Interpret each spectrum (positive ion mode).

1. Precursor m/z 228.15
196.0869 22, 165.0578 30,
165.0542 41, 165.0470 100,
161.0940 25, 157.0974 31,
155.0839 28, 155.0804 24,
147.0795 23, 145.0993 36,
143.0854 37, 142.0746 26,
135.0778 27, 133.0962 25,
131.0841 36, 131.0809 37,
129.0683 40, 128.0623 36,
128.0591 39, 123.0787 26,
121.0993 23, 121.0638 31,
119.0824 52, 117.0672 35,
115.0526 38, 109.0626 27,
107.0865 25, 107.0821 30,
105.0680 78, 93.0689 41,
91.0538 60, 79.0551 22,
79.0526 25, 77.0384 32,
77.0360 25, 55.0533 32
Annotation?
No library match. No confident formula. Small ions: 77.0384 C6H5+. Elutes at 16.3 min.

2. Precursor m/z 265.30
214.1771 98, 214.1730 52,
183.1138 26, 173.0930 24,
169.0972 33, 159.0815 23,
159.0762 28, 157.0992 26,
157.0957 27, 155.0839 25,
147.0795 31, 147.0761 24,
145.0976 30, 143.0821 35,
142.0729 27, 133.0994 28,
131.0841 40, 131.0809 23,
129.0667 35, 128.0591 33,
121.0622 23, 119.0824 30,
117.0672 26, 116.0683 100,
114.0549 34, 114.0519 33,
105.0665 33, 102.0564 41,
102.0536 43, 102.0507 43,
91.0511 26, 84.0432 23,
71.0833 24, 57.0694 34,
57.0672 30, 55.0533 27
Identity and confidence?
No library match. No confident formula. Elutes at 16.3 min.

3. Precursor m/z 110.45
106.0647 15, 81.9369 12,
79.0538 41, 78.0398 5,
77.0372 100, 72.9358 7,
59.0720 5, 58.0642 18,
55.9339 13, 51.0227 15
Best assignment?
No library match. No confident formula. Elutes at 16.3 min.

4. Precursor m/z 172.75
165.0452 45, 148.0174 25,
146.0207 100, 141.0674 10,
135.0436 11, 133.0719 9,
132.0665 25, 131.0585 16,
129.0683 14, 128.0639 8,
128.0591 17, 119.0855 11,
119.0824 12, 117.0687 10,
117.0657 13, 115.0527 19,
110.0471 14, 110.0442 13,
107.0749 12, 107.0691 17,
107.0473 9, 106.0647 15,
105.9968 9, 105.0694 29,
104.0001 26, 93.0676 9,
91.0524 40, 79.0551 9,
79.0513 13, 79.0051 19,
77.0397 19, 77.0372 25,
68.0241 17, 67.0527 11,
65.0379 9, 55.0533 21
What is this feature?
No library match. No confident formula. Elutes at 16.3 min.

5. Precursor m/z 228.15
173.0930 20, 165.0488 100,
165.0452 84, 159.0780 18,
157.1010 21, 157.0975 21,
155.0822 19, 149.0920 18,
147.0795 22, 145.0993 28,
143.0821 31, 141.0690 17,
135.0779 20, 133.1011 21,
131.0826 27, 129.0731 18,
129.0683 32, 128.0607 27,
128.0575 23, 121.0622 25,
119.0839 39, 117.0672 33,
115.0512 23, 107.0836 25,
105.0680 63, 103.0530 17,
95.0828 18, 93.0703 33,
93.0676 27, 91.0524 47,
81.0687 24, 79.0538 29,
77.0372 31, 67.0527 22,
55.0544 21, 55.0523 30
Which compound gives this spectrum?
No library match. No confident formula. Small ions: 93.0703 C7H9+, 79.0538 C6H7+, 55.0544 C4H7+. Elutes at 16.3 min.

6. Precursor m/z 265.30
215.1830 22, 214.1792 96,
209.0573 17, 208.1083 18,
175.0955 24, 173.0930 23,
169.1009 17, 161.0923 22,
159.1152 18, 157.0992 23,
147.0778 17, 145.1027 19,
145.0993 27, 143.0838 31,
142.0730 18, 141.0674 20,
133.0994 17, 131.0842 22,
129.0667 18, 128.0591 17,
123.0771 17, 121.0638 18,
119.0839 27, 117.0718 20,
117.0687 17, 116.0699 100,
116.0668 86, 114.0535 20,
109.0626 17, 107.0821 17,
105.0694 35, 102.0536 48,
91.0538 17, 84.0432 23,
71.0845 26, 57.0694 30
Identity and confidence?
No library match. No confident formula. Elutes at 16.3 min.

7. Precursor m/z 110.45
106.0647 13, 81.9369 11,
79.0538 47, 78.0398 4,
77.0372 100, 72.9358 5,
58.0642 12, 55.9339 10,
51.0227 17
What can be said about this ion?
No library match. No confident formula. Elutes at 16.3 min.

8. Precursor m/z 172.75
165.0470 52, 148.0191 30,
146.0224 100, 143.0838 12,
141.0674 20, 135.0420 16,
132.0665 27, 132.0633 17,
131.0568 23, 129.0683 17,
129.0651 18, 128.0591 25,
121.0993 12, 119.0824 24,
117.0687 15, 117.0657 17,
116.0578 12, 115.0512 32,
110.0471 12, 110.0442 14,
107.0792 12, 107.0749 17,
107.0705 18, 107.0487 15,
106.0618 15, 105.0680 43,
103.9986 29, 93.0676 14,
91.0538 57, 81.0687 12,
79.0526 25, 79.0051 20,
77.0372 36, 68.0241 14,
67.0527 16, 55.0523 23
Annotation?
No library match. No confident formula. Elutes at 16.3 min.

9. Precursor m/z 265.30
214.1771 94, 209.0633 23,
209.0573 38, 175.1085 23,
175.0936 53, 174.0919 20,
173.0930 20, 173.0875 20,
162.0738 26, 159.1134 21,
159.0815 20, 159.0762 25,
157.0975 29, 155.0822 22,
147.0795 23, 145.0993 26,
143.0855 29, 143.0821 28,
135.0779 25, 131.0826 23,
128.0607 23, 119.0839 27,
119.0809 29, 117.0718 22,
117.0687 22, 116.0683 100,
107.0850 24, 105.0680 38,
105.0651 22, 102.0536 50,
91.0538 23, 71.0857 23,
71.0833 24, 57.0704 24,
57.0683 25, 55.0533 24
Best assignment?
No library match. No confident formula. Elutes at 16.3 min.

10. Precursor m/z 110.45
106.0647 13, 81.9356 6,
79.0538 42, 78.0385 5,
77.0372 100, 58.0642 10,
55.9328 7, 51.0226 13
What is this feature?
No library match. No confident formula. Elutes at 16.3 min.

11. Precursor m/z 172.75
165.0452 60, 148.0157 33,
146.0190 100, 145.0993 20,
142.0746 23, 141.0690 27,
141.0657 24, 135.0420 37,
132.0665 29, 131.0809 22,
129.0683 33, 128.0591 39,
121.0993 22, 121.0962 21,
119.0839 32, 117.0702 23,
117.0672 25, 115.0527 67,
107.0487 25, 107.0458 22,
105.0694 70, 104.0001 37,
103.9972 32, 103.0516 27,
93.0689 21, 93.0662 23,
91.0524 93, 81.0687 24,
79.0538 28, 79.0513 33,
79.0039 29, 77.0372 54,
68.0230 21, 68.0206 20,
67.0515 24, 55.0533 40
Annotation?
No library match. No confident formula. Elutes at 16.3 min.

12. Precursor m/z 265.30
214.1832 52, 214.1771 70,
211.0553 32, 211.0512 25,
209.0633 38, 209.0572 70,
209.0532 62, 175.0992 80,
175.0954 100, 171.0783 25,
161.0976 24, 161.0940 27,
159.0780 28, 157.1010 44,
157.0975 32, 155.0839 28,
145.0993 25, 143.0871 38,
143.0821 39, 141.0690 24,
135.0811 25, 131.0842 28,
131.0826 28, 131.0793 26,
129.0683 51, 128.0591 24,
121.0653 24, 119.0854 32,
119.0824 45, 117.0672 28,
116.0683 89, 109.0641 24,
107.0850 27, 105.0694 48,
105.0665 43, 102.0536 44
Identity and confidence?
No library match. No confident formula. Elutes at 16.3 min.

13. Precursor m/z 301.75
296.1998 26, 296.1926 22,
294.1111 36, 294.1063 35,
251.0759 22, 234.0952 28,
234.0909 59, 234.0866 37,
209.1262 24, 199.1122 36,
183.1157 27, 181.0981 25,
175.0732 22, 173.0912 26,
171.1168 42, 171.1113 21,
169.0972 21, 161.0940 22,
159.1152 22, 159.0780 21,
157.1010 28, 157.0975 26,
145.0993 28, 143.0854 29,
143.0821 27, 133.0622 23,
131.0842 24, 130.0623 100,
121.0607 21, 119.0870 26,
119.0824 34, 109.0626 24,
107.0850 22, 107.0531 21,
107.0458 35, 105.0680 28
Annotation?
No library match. No confident formula. Elutes at 16.3 min.

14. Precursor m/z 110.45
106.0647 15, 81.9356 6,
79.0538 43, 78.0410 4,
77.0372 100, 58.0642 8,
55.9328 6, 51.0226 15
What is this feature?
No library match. No confident formula. Elutes at 16.3 min.

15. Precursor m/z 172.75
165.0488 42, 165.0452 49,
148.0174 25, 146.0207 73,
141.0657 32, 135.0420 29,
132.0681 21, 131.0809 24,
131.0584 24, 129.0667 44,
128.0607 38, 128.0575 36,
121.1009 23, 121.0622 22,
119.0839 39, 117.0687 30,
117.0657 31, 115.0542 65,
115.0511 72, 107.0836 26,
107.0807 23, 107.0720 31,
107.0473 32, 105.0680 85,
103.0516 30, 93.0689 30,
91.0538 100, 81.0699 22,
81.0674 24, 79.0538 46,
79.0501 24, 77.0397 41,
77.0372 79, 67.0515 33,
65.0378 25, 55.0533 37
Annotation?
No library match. No confident formula. Elutes at 16.3 min.

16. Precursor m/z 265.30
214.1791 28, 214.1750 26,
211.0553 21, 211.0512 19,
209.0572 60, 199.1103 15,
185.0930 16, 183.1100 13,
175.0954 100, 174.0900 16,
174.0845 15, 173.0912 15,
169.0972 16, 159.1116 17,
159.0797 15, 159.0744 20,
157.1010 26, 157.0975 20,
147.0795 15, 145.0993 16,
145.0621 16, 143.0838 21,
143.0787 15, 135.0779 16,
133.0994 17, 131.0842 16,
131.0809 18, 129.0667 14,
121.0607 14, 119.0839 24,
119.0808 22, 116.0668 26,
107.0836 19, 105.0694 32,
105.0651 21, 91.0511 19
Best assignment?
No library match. No confident formula. Elutes at 16.3 min.

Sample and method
Study organism: Water
Preparation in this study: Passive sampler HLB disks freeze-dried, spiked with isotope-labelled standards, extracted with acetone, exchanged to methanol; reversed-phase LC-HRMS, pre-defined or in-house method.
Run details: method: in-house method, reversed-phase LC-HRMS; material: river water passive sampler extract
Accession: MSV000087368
